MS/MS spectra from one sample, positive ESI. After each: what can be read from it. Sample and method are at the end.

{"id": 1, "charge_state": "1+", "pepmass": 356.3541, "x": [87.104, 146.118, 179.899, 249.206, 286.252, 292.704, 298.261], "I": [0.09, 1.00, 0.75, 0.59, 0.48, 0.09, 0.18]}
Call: Best ion formula, uncertain: C22H46NO2+. Elutes at 1053 s.

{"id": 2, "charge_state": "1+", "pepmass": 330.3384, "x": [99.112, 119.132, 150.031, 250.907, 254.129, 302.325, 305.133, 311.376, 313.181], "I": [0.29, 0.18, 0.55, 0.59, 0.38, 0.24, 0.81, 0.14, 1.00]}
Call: Best ion formula, uncertain: C20H44NO2+. Much of the strong signal is not assigned to this ion. Elutes at 1054 s.

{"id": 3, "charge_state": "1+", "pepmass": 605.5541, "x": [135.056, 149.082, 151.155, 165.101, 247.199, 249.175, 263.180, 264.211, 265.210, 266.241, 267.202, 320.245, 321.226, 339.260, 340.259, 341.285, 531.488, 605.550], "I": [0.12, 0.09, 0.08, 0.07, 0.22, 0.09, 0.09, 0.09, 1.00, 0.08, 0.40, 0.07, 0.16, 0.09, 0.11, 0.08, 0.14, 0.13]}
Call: The ion is C39H73O4+. A better scan would help confirm this. Much of the strong signal is not assigned to this ion. Elutes at 1056 s.

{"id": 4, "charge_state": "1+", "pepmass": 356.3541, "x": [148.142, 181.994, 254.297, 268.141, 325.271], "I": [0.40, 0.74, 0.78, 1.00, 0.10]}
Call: The ion is C22H46NO2+. Much of the strong signal is not assigned to this ion. Elutes at 1062 s.

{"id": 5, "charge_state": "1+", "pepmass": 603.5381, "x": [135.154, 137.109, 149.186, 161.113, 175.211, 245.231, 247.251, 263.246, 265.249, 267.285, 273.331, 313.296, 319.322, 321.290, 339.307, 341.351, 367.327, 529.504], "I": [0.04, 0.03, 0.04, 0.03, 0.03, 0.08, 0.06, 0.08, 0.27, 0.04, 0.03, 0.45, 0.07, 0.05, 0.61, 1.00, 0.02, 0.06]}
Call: Best ion formula, uncertain: C39H71O4+. Much of the strong signal is not assigned to this ion. Elutes at 1062 s.

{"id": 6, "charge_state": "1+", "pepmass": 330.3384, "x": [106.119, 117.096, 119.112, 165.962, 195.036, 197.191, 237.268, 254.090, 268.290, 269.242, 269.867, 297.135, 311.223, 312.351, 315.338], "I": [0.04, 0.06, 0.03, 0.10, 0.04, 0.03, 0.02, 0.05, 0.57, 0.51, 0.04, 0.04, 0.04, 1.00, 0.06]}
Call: Best ion formula, uncertain: C20H44NO2+. A better scan would help confirm this. Much of the strong signal is not assigned to this ion. Elutes at 1062 s.

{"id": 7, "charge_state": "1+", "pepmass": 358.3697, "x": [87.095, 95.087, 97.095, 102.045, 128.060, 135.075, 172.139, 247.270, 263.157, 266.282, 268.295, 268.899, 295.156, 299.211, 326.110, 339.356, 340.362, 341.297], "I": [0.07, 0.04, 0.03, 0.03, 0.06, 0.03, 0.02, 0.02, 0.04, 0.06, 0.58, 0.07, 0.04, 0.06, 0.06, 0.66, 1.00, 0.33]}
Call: The ion is C22H48NO2+. A better scan would help confirm this. Elutes at 1063 s.

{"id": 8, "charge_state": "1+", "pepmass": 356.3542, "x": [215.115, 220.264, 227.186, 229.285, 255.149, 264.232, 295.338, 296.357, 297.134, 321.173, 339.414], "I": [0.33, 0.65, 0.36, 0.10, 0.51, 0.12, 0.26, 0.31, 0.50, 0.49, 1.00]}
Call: The ion is C22H46NO2+. Elutes at 1071 s.

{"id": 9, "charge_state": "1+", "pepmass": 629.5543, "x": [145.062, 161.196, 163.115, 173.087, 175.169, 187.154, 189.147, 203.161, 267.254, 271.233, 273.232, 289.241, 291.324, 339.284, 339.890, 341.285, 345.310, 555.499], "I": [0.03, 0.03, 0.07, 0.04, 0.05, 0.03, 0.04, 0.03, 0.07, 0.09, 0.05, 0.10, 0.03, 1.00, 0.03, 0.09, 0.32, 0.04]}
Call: Best ion formula, uncertain: C41H73O4+. A better scan would help confirm this. Much of the strong signal is not assigned to this ion. Elutes at 1076 s.

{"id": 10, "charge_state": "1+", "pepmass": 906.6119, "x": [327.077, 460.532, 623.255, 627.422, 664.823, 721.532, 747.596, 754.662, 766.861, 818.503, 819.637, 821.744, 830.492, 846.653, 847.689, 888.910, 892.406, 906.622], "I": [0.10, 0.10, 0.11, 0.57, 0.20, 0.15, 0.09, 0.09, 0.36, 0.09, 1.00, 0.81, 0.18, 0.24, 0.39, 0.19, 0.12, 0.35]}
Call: Best ion formula, uncertain: C47H89NO13P+. A better scan would help confirm this. Much of the strong signal is not assigned to this ion. Elutes at 1079 s.

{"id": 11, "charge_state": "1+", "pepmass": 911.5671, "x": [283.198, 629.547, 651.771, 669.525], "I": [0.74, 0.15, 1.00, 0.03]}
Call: Best ion formula, uncertain: C47H85NaO13P+. A better scan would help confirm this. Much of the strong signal is not assigned to this ion. Elutes at 1079 s.

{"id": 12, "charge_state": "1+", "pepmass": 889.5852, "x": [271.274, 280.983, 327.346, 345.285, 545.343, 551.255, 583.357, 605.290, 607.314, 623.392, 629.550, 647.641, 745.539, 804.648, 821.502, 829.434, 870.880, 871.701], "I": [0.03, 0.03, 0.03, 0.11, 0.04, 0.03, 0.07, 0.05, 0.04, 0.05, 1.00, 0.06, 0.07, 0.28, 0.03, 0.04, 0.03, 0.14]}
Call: Best ion formula, uncertain: C47H86O13P+. A better scan would help confirm this. Elutes at 1080 s.

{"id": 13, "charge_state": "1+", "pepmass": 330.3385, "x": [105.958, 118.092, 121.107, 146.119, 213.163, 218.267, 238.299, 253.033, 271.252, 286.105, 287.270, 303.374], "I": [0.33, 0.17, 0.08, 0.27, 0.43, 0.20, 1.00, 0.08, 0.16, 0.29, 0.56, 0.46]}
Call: Best ion formula, uncertain: C20H44NO2+. Much of the strong signal is not assigned to this ion. Elutes at 1082 s.

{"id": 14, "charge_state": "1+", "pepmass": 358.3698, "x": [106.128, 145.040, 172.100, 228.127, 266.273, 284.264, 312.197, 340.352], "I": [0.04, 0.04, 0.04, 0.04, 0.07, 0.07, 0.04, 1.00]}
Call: Best ion formula, uncertain: C22H48NO2+. Elutes at 1084 s.

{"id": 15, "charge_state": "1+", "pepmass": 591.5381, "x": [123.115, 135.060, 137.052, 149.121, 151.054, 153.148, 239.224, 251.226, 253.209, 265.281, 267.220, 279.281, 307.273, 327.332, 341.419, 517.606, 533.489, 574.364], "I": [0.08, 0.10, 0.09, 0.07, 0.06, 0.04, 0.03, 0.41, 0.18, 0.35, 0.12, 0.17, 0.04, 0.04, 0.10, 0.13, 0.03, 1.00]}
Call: The ion is C38H71O4+. A better scan would help confirm this. Much of the strong signal is not assigned to this ion. Elutes at 1084 s.

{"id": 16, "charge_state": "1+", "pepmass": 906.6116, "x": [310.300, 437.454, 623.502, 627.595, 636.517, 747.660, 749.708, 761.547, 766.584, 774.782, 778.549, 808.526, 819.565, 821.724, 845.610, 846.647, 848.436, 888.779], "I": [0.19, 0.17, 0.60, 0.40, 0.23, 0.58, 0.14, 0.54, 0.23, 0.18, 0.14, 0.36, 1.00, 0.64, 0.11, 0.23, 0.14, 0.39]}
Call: Best ion formula, uncertain: C47H89NO13P+. A better scan would help confirm this. Elutes at 1088 s.

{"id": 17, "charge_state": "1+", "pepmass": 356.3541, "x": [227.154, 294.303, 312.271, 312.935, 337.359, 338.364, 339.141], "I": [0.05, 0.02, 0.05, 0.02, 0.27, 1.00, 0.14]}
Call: Best ion formula, uncertain: C22H46NO2+. Much of the strong signal is not assigned to this ion. Elutes at 1090 s.

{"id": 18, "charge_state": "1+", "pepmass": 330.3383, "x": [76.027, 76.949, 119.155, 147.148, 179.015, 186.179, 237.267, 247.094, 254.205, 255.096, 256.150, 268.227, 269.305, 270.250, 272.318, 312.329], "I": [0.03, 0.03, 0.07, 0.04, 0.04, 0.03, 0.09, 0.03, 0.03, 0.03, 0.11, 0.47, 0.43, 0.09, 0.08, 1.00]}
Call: The ion is C20H44NO2+. Elutes at 1091 s.

{"id": 19, "charge_state": "1+", "pepmass": 788.5475, "x": [95.086, 120.967, 146.982, 164.009, 184.075, 265.254, 337.271, 339.291, 340.295, 341.303, 603.538, 605.513, 625.514, 645.491, 646.492, 647.496, 729.499, 745.474], "I": [0.10, 0.34, 0.08, 0.44, 0.71, 0.07, 0.05, 0.08, 0.05, 0.06, 0.76, 0.33, 0.23, 0.08, 0.13, 1.00, 0.14, 0.11], "assignment": ["C7H11+", "", "", "", "C5H15NO4P+", "C18H33O+", "", "C21H39O3+", "", "", "C39H71O4+", "", "", "", "", "", "C39H72NO9P+•", ""]}
Call: The ion is C42H79NO10P+. (p = 0.99). Elutes at 1093 s.

{"id": 20, "pepmass": 786.5087, "x": [120.967, 145.999, 146.983, 164.009, 184.075, 195.004, 207.999, 339.292, 461.210, 545.456, 623.507, 645.489, 663.501, 669.450, 727.468, 728.524, 743.467, 786.507], "I": [0.18, 0.03, 0.04, 0.50, 0.17, 0.09, 0.05, 0.04, 0.04, 0.03, 0.20, 1.00, 0.04, 0.07, 0.03, 0.10, 0.33, 0.15], "assignment": ["", "", "", "C2H8NNaO4P+", "", "C3H9NaO6P+", "C3H8NNaO6P+", "C21H39O3+", "", "", "C41H67O4+", "C41H66NaO4+", "", "C35H67NaO8P+", "", "", "C41H69NaO8P+", "C43H74NNaO8P+ (precursor)"]}
Call: Best ion formula, uncertain: C43H74NNaO8P+. Likely class: Glycerophospholipids. (p = 0.80). Elutes at 1098 s.

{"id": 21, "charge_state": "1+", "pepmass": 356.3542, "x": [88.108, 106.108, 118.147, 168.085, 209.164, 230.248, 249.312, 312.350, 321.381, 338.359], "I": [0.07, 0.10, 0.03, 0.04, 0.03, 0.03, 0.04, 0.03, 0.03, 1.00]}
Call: The ion is C22H46NO2+. Much of the strong signal is not assigned to this ion. Elutes at 1100 s.

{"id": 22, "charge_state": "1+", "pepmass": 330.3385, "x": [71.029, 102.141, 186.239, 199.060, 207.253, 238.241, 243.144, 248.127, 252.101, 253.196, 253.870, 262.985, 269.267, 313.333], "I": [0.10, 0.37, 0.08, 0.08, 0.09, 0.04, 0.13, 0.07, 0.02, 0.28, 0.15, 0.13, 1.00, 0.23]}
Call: Best ion formula, uncertain: C20H44NO2+. Much of the strong signal is not assigned to this ion. Elutes at 1101 s.

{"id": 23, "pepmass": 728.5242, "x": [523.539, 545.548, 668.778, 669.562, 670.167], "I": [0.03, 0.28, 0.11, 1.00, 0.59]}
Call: The ion is C38H76NNaO8P+. A better scan would help confirm this. Much of the strong signal is not assigned to this ion. Elutes at 1102 s.

{"id": 24, "charge_state": "1+", "pepmass": 911.5664, "x": [283.005, 629.569, 651.543, 652.166, 669.555], "I": [0.29, 0.11, 1.00, 0.04, 0.03], "assignment": ["", "C45H73O+", "C36H75O9+", "", ""]}
Call: A weak lead: PI 38:3, C47H85O13P, [M+Na]+. Another ion of the same compound would help confirm this. (p = 0.69). Elutes at 1119 s.

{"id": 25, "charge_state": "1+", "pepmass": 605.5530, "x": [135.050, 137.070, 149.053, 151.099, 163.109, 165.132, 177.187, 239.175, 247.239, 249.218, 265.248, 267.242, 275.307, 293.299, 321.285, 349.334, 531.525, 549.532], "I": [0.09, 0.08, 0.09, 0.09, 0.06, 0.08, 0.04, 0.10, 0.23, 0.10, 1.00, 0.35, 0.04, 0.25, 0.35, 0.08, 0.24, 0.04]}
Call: Best ion formula, uncertain: C39H73O4+. A better scan would help confirm this. Much of the strong signal is not assigned to this ion. Elutes at 1124 s.

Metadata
Organism or sample type: Homo sapiens
MS platform: LTQ Orbitrap Velos
Treatment: viral protein E plasmid
Material: cells
Time: 48 h
Strain: HEK293T
Dataset: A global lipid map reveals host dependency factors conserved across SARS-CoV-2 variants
